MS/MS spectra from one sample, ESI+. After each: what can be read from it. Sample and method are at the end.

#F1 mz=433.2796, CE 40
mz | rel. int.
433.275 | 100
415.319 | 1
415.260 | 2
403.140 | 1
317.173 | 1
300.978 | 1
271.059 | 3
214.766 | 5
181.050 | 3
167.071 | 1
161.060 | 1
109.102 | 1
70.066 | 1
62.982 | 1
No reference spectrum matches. No confident formula. Fragments with one fitting formula: 109.102 C8H13+, 70.066 C4H8N+. Often a marker: 70.066 (proline immonium); isomers are possible. The spectrum may be mixed. Retention time: 338 s.

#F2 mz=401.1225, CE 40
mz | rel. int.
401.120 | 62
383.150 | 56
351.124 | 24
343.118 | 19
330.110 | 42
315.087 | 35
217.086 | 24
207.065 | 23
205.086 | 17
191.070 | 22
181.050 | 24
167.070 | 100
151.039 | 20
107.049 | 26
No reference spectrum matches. No confident formula. Fragments with one fitting formula: 107.049 C7H7O+. The spectrum may be mixed. Retention time: 338 s.

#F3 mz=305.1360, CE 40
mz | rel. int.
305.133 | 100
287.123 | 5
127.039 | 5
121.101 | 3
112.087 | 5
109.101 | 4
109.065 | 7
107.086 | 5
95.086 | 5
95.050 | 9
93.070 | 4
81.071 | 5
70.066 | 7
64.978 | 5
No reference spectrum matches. No confident formula. Fragments with one fitting formula: 127.039 C6H7O3+, 112.087 C5H10N3+, 109.065 C7H9O+, 107.086 C8H11+, 95.086 C7H11+, 95.050 C6H7O+, 81.071 C6H9+, 70.066 C4H8N+. Often a marker: 70.066 (proline immonium); isomers are possible. The spectrum may be mixed. Retention time: 339 s.

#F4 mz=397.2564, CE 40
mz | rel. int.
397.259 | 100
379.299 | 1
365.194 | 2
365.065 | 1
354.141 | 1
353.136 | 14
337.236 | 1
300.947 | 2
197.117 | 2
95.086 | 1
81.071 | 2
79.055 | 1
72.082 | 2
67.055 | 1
Tentative composition C20H38NaO6+. This scan alone may not settle the call. The spectrum may be mixed. Retention time: 339 s.

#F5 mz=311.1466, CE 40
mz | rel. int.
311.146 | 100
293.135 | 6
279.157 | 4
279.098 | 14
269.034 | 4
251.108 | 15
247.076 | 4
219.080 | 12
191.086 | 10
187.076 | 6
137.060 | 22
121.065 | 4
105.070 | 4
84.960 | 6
Tentative composition C14H24NaO6+. This scan alone may not settle the call. The spectrum may be mixed. Retention time: 339 s.

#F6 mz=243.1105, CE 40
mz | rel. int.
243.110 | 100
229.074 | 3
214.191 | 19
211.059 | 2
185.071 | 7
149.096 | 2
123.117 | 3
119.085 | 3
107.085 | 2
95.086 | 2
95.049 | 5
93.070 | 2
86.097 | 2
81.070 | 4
Tentative composition C12H16N2NaO2+. Another ion of the same compound would help confirm this. Retention time: 339 s.

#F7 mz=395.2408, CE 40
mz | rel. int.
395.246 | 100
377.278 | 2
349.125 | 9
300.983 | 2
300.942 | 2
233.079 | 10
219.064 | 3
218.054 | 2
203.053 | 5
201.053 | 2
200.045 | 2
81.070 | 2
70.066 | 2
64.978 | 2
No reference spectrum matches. No confident formula. Fragments with one fitting formula: 81.070 C6H9+, 70.066 C4H8N+. Often a marker: 70.066 (proline immonium); isomers are possible. The spectrum may be mixed. Retention time: 339 s.

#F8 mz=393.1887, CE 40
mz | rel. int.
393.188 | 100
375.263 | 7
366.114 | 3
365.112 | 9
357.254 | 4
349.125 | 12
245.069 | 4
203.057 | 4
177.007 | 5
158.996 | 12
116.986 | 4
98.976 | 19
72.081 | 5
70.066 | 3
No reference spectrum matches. No confident formula. Fragments with one fitting formula: 72.081 C4H10N+, 70.066 C4H8N+. The spectrum may be mixed. Retention time: 339 s.

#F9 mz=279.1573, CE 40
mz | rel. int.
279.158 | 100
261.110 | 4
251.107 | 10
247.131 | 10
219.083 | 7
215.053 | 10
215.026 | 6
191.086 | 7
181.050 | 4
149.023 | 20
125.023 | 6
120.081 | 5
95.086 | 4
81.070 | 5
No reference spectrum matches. No confident formula. Neutral losses: CH4O to 247.131. Fragments with one fitting formula: 120.081 C8H10N+, 95.086 C7H11+, 81.070 C6H9+. Often a marker: 120.081 (phenylalanine immonium); isomers are possible. The spectrum may be mixed. Retention time: 339 s.

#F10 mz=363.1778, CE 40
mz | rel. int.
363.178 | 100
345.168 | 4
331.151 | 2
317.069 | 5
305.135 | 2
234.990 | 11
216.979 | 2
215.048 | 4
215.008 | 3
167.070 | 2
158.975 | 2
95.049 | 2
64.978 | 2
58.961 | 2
Fragment formulas: 345.168 C18H26NaO5+, 331.151 C17H24NaO5+, 167.070 C9H11O3+, 95.049 C6H7O+. Tentative composition C18H28NaO6+. Retention time: 339 s.

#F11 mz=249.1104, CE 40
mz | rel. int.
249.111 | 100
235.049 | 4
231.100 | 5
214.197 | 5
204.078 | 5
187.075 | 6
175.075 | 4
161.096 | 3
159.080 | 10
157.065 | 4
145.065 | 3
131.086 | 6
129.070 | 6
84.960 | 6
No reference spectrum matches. No confident formula. Neutral losses: H2O to 231.100. Fragments with one fitting formula: 131.086 C10H11+, 129.070 C10H9+. The spectrum may be mixed. Retention time: 340 s.

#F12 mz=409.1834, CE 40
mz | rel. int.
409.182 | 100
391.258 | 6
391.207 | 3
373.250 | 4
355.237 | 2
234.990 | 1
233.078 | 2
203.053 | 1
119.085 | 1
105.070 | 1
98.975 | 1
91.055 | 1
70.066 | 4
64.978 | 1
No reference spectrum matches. No confident formula. Fragments with one fitting formula: 119.085 C9H11+, 105.070 C8H9+, 91.055 C7H7+, 70.066 C4H8N+. Often a marker: 91.055 (benzyl or tropylium), 70.066 (proline immonium); isomers are possible. The spectrum may be mixed. Retention time: 340 s.

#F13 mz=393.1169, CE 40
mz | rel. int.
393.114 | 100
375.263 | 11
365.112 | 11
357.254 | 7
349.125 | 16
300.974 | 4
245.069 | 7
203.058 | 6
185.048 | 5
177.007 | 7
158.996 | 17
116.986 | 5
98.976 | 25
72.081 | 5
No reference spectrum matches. No confident formula. Fragments with one fitting formula: 72.081 C4H10N+. The spectrum may be mixed. Retention time: 340 s.

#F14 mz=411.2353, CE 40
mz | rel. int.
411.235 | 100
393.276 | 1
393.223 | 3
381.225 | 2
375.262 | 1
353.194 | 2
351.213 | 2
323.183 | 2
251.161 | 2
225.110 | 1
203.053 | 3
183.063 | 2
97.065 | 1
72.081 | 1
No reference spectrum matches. No confident formula. Neutral losses: CH2O to 381.225. Fragments with one fitting formula: 97.065 C6H9O+, 72.081 C4H10N+. Retention time: 341 s.

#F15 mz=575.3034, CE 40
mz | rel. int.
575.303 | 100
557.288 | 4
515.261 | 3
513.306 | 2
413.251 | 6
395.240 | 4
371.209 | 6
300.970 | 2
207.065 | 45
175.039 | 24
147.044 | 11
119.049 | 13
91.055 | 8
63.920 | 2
Tentative composition C26H48NaO12+. Another ion of the same compound would help confirm this. Retention time: 341 s.

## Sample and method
Species: Triticum aestivum
Acquired on: Thermo Q Exactive HF-X Orbitrap
Material: grain
Method: positive polarity, C18
Extract: 80% methanol
Strain: Zhengmai 7698
This injection: chromatography: Reversed phase; Thermo Hypersil GOLD C18 (100 x 2.1mm, 1.9um); sample source: wheat grains
Data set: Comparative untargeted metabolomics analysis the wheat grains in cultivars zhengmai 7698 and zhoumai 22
